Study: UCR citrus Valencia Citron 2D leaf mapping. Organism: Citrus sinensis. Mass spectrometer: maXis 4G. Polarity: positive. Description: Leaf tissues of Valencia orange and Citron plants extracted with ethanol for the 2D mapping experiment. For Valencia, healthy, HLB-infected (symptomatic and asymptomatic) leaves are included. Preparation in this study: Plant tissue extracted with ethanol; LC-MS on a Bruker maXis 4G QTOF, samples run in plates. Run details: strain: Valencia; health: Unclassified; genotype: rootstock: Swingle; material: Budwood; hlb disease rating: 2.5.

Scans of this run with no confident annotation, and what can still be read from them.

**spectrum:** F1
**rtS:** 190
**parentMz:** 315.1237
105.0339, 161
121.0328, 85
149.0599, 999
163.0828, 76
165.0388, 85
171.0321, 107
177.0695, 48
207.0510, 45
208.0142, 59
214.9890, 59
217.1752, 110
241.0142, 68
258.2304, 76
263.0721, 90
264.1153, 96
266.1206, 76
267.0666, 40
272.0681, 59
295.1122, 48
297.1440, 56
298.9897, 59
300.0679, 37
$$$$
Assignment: Likely formula C18H18O5 ([M+H]+, ion C18H19O5+). This scan alone may not settle the call.
Chance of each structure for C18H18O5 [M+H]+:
- Diethylene glycol dibenzoate, O=C(OCCOCCOC(=O)c1ccccc1)c1ccccc1: 0.37
- something else: 0.63
Fragment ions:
- m/z 105.0339 C7H5O+
- m/z 149.0599 C9H9O2+
- m/z 177.0695 C14H9+

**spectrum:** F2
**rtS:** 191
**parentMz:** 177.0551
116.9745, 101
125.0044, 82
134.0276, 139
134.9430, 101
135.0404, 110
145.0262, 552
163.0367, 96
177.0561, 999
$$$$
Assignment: Likely formula C10H8O3 ([M+H]+, ion C10H9O3+). Much of the strong signal is not assigned to this ion.

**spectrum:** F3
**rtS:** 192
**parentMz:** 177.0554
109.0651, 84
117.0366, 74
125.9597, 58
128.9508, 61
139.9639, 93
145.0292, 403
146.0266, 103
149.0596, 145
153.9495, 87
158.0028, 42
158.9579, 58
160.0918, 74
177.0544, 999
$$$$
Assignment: Likely formula C10H8O3 ([M+H]+, ion C10H9O3+).

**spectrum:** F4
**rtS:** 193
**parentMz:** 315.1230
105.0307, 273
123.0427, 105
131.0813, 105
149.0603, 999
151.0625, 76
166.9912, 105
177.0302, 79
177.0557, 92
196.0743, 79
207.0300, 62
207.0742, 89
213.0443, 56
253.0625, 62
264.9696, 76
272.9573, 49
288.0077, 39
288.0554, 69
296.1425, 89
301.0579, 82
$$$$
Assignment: Tentatively Diethylene glycol dibenzoate, O=C(OCCOCCOC(=O)c1ccccc1)c1ccccc1 (C18H18O5, [M+H]+).
Chance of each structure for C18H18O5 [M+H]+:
- Diethylene glycol dibenzoate, O=C(OCCOCCOC(=O)c1ccccc1)c1ccccc1: 0.52
- something else: 0.48
Fragment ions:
- m/z 149.0603 C9H9O2+
- m/z 177.0557 C10H9O3+
- m/z 207.0300 C10H7O5+

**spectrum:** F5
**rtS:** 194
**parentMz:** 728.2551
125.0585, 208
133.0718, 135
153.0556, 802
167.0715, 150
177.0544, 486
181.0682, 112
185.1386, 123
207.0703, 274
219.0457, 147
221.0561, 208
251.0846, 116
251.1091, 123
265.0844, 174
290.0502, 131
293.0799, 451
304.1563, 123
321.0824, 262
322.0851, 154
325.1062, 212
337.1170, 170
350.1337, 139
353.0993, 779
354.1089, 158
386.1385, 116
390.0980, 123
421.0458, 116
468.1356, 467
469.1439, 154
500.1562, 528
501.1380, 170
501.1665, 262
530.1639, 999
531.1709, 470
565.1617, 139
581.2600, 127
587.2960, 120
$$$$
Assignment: Tentative composition C36H42NO15+.
Fragment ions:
- m/z 153.0556 C8H9O3+
- m/z 167.0715 C9H11O3+
- m/z 177.0544 C10H9O3+
- m/z 290.0502 C10H12NO9+
- m/z 321.0824 C12H17O10+
- m/z 322.0851 C19H14O5+•
- m/z 337.1170 C16H19NO7+•
- m/z 386.1385 C24H20NO4+
- m/z 390.0980 C22H16NO6+
- m/z 468.1356 C17H26NO14+
- m/z 469.1439 C17H27NO14+•
- m/z 500.1562 C25H26NO10+
- m/z 530.1639 C23H30O14+•
- m/z 531.1709 C23H31O14+

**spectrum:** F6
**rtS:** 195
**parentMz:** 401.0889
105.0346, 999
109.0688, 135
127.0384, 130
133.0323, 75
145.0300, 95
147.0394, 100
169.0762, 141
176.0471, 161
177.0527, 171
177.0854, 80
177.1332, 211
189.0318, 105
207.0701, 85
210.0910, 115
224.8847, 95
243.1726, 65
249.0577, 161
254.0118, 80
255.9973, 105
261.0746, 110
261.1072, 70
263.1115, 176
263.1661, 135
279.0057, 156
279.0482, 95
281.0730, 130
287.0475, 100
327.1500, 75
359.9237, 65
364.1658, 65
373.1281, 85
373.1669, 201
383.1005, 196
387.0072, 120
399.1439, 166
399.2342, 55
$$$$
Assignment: Tentative composition C20H17O9+. Another ion of the same compound would help confirm this. Much of the strong signal is not assigned to this ion.

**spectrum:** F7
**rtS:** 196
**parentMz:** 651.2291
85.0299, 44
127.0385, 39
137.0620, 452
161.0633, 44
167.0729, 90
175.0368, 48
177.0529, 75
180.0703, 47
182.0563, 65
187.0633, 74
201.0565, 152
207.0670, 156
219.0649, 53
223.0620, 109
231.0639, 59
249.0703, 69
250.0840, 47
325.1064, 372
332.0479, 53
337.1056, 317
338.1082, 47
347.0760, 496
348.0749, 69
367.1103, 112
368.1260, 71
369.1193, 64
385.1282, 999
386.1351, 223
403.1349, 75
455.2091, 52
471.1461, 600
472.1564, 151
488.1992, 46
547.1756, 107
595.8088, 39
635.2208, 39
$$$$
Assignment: Tentative composition C31H39O15+.

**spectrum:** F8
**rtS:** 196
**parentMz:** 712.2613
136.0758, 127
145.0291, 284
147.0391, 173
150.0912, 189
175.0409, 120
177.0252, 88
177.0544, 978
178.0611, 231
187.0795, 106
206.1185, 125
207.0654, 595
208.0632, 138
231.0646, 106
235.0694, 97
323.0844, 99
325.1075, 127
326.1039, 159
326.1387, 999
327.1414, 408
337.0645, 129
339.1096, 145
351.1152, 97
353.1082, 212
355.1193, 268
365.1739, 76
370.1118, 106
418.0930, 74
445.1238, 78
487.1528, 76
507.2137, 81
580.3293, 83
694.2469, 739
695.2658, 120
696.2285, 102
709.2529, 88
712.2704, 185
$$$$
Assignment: Likely formula C36H41NO14 ([M+H]+, ion C36H42NO14+). Likely class: Cinnamic acids and derivatives.
Fragment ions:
- m/z 136.0758 C8H10NO+
- m/z 145.0291 C9H5O2+
- m/z 150.0912 C9H12NO+
- m/z 177.0544 C10H9O3+
- m/z 206.1185 C12H16NO2+
- m/z 207.0654 C11H11O4+
- m/z 325.1075 C19H17O5+
- m/z 326.1039 C18H16NO5+
- m/z 326.1387 C19H20NO4+
- m/z 339.1096 C19H17NO5+•
- m/z 351.1152 C10H23O13+
- m/z 353.1082 C13H21O11+
- m/z 355.1193 C20H19O6+
- m/z 418.0930 C23H16NO7+
- m/z 696.2285 C35H38NO14+ (CH4 lost)

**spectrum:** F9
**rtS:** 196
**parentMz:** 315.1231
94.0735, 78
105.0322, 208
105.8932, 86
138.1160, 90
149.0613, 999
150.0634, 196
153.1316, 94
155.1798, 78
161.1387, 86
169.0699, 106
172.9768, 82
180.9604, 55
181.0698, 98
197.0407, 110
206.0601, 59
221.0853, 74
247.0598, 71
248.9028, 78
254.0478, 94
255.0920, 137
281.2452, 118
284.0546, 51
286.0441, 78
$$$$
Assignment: Ion formula C18H19O5+; adduct and structure open. This scan alone may not settle the call. Much of the strong signal is not assigned to this ion.

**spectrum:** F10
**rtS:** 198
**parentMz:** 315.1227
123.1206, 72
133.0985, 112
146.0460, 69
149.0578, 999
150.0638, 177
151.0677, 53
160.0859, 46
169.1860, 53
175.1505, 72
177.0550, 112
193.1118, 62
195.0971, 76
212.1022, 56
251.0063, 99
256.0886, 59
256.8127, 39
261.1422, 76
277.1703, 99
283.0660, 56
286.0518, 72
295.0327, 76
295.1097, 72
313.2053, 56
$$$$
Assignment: Ion formula C18H19O5+; adduct and structure open. This scan alone may not settle the call. Much of the strong signal is not assigned to this ion.

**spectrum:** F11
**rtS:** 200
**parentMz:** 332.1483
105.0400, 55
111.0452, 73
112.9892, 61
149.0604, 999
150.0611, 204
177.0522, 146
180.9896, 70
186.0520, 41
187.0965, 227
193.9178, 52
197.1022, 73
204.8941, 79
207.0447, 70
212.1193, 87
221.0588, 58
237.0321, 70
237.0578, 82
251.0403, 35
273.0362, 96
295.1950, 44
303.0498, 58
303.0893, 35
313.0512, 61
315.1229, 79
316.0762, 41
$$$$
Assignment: Tentative composition C18H22NO5+. This scan alone may not settle the call.
Fragment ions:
- m/z 111.0452 C6H7O2+
- m/z 149.0604 C9H9O2+
- m/z 187.0965 C9H15O4+
- m/z 315.1229 C18H19O5+ (NH3 lost)

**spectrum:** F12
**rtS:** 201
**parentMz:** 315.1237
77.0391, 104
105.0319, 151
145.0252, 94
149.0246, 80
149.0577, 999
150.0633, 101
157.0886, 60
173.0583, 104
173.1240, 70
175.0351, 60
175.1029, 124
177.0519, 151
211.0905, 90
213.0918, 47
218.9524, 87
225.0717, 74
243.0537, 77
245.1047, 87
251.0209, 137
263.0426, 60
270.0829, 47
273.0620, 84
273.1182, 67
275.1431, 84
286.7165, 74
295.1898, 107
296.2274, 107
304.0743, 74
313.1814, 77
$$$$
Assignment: Likely formula C18H18O5 ([M+H]+, ion C18H19O5+). Much of the strong signal is not assigned to this ion.

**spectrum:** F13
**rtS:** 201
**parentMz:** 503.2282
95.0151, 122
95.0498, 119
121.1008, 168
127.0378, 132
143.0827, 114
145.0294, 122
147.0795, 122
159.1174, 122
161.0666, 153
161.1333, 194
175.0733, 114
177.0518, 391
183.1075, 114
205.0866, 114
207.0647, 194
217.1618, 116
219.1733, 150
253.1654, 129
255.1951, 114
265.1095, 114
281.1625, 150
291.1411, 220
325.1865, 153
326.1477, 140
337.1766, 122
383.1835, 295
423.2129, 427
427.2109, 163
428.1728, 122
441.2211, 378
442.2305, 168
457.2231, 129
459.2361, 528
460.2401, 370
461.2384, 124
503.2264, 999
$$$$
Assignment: Tentative composition C27H35O9+. This scan alone may not settle the call.

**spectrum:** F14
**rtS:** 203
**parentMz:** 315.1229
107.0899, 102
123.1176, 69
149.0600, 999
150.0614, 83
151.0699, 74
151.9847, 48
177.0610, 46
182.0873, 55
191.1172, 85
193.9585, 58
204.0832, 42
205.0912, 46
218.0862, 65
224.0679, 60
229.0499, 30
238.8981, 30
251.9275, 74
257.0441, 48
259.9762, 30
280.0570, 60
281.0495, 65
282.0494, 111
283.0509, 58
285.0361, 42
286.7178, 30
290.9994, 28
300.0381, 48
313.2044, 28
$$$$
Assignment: Likely formula C18H18O5 ([M+H]+, ion C18H19O5+).
Fragment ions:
- m/z 149.0600 C9H9O2+
- m/z 257.0441 C14H9O5+ (C4H10 lost)

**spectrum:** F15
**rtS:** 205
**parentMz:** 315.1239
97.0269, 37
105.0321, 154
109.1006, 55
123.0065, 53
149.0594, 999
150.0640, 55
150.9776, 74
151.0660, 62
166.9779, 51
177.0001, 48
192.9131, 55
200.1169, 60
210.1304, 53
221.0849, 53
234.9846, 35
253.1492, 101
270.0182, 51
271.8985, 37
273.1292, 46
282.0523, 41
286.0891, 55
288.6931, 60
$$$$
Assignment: Likely formula C18H18O5 ([M+H]+, ion C18H19O5+). This scan alone may not settle the call.
Fragment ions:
- m/z 109.1006 C8H13+
- m/z 149.0594 C9H9O2+

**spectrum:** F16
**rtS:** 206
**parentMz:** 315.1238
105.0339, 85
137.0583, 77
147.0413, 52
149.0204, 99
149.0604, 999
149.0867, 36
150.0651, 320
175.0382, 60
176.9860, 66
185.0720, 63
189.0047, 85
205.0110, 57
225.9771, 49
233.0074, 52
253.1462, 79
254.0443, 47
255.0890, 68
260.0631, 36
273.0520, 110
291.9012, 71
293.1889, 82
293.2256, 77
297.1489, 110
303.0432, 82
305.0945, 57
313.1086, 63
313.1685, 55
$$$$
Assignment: [M+H]+ of C18H18O5; a weak lead is Diethylene glycol dibenzoate, O=C(OCCOCCOC(=O)c1ccccc1)c1ccccc1 or something close to it. This scan alone may not settle the call.
Chance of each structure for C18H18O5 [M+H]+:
- Diethylene glycol dibenzoate, O=C(OCCOCCOC(=O)c1ccccc1)c1ccccc1: 0.38
- something else: 0.62
Fragment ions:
- m/z 105.0339 C7H5O+
- m/z 149.0604 C9H9O2+
